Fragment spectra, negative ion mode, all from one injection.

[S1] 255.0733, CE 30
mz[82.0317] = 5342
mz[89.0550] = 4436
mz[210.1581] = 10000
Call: Tentative composition C8H15O9-. This ion alone may not settle the call. Eluted at 4.3 min.

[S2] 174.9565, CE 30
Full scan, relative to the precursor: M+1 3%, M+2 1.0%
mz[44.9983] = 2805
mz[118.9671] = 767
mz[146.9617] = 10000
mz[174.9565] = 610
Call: Reads as inorganic or metal-containing ion. Eluted at 4.3 min.

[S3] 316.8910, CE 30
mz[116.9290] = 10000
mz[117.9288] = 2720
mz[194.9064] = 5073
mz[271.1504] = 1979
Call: Reads as inorganic or metal-containing ion. Eluted at 4.3 min.

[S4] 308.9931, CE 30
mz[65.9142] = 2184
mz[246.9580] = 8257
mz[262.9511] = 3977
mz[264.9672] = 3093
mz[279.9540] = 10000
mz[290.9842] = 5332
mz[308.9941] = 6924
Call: Reads as inorganic or metal-containing ion. Eluted at 4.3 min.

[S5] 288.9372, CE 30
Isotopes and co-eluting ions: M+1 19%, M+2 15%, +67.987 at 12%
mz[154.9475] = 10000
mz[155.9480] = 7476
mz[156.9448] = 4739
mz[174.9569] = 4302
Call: Reads as inorganic or metal-containing ion. Eluted at 4.4 min.

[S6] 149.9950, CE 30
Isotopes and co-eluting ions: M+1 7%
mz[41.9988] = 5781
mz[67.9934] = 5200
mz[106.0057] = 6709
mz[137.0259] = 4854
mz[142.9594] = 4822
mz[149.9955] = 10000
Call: Tentative composition C5N3O3-. Eluted at 4.3 min.

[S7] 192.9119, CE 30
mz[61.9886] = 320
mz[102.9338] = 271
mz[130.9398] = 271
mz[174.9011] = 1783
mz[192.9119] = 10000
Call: Reads as inorganic or metal-containing ion. Eluted at 4.3 min.

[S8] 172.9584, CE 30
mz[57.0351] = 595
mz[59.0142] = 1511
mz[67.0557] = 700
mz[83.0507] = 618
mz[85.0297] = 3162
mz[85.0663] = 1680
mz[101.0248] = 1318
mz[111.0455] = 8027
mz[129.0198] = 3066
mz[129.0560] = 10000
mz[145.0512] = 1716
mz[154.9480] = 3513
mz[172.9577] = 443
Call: Mass differences fit H2O to 154.9480. Formula: undetermined. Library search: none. The spectrum may be mixed. Eluted at 4.3 min.

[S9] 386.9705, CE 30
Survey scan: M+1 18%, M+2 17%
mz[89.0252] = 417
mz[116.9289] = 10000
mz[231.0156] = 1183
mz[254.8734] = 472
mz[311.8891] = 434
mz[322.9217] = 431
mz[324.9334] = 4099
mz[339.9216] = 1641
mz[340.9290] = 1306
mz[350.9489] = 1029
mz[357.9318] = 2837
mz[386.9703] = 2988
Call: Reads as inorganic or metal-containing ion. Eluted at 4.3 min.

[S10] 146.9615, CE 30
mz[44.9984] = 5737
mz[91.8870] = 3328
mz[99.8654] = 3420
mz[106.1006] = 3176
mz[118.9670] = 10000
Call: Reads as inorganic or metal-containing ion. The spectrum may be mixed. Eluted at 4.4 min.

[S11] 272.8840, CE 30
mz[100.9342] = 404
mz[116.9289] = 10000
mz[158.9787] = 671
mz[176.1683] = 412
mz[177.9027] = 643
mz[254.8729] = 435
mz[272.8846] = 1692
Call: Reads as inorganic or metal-containing ion. Eluted at 4.3 min.

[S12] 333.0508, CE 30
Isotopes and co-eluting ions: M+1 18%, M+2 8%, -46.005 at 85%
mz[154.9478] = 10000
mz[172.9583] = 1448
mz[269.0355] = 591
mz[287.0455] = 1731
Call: Reads as inorganic or metal-containing ion. Eluted at 4.3 min.

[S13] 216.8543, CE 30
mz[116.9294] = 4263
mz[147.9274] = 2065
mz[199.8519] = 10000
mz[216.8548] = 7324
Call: Reads as inorganic or metal-containing ion. This scan alone may not settle the call. Eluted at 4.3 min.

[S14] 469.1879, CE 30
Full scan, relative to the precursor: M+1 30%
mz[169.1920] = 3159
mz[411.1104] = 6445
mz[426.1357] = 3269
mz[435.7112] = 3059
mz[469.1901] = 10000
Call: Tentative composition C26H29O8-. Eluted at 4.3 min.

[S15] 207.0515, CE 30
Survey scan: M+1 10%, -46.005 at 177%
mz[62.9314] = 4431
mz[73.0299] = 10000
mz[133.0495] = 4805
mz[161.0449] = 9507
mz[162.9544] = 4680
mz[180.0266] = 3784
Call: The ion is C7H11O7-. This scan alone may not settle the call. Eluted at 4.3 min.

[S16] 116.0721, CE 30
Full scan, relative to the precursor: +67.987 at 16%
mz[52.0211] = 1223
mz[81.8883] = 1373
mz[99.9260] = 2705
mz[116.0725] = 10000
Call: C5H10NO2-; most likely C5H11NO2 as [M-H]-. No structure assigned. Eluted at 4.3 min.

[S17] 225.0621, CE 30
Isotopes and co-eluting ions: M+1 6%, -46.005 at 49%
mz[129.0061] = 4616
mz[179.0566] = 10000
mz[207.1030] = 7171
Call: The ion is C7H13O8-. Eluted at 4.3 min.

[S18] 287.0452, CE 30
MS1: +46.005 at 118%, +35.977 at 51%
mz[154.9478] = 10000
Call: Reads as inorganic or metal-containing ion. Eluted at 4.3 min.

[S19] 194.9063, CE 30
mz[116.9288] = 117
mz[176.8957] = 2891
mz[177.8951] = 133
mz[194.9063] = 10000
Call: Reads as inorganic or metal-containing ion. Eluted at 4.3 min.

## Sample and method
Source: Chryseobacterium timonianum
Instrument: Thermo Orbitrap Exploris 120
Strain: isolate C5
Method: negative ion mode
Material: sterilized milk culture
Group: psychrophile
Treatment: psychrophilic isolate inoculated, 6.5 C for 10 days
Run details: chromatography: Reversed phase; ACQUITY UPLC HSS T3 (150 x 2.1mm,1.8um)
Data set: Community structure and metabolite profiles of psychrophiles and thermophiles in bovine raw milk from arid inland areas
